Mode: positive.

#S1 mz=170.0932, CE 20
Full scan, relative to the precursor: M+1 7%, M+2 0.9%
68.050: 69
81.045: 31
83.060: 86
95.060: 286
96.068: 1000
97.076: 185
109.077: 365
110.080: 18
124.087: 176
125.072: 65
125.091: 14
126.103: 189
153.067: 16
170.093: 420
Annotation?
[M+H]+ of C7H11N3O2; best candidate, uncertain: 3-methylhistidine, Cn1cncc1CC(N)C(=O)O. Class: Carboxylic acids and derivatives. Elutes at 12.5 min.
Ranked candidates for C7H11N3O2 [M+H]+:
3-methylhistidine, Cn1cncc1CC(N)C(=O)O, p=0.58
1-Methyl-L-histidine, Cn1cnc(CC(N)C(=O)O)c1, p=0.19
not listed, p=0.23
Peak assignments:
68.050 C4H6N+
83.060 C4H7N2+ (loss of C3H5NO2)
95.060 C5H7N2+ (loss of C2H5NO2)
97.076 C5H9N2+ (loss of C2H3NO2)
109.077 C6H9N2+ (loss of CH3NO2)
124.087 C6H10N3+ (loss of CH2O2)
125.072 C6H9N2O+ (loss of CH3NO)
126.103 C6H12N3+ (loss of CO2)
170.093 C7H12N3O2+ precursor

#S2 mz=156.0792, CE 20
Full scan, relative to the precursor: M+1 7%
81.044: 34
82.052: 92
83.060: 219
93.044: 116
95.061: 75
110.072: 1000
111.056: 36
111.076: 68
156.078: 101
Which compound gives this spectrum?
[M+H]+ of C6H9N3O2; a weak lead is histidine, NC(Cc1c[nH]cn1)C(=O)O or something close to it. Elutes at 12.6 min.
Ranked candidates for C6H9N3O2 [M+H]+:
histidine, NC(Cc1c[nH]cn1)C(=O)O, p=0.30
3-Imidazolyl-alanine, NC(Cc1ncc[nH]1)C(=O)O, p=0.04
not listed, p=0.66
Peak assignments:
83.060 C4H7N2+ (loss of C2H3NO2)
93.044 C5H5N2+ (loss of CH5NO2)
95.061 C5H7N2+ (loss of CH3NO2)
110.072 C5H8N3+ (loss of CH2O2)
156.078 C6H10N3O2+ precursor

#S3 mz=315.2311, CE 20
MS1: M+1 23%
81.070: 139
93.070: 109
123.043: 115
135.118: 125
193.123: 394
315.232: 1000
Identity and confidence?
[M+H]+ of C21H30O2; a weak lead is delta9-Tetrahydrocannabinol, CCCCCc1cc(O)c2c(c1)OC(C)(C)C1CCC(C)=CC21 or something close to it. Elutes at 12.7 min.
Ranked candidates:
delta-8-tetrahydrocannabinol, CCCCCc1cc(O)c2c(c1)OC(C)(C)C1CC=C(C)CC21 as [M+H]+, p=0.16
delta9-Tetrahydrocannabinol, CCCCCc1cc(O)c2c(c1)OC(C)(C)C1CCC(C)=CC21 as [M+H]+, p=0.14
Cannabidiol, C=C(C)C1CCC(C)=CC1c1c(O)cc(CCCCC)cc1O as [M+H]+, p=0.09
9-Hydroxyhexahydrocannabinol, CCCCCc1cc(O)c2c(c1)OC(C)(C)C1CCC(C)(O)CC21 as [M+H-H2O]+, p=0.05
UNII-SSA668ROQJ, CCCCCc1cc(O)c2c(c1)OC(C)(C)C1C=CC(C)CC21 as [M+H]+, p=0.05
not listed, p=0.51
Peak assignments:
81.070 C6H9+
93.070 C7H9+
123.043 C7H7O2+
135.118 C10H15+
193.123 C12H17O2+
315.232 C21H31O2+ precursor

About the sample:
Organism or sample type: Homo sapiens
Mass spectrometer: Bruker Impact II QqTOF
Study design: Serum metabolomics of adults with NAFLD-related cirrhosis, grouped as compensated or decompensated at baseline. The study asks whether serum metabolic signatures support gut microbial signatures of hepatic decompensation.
Run details: material: serum; method: HILIC; SeQuant ZIC-pHILIC Column; Bruker Impact II QqTOF; clinical group: decompensated NAFLD-related cirrhosis; chromatography: HILIC; SeQuant ZIC-pHILIC Column
Study: Cirrhosis-related metabolomics study
Accession: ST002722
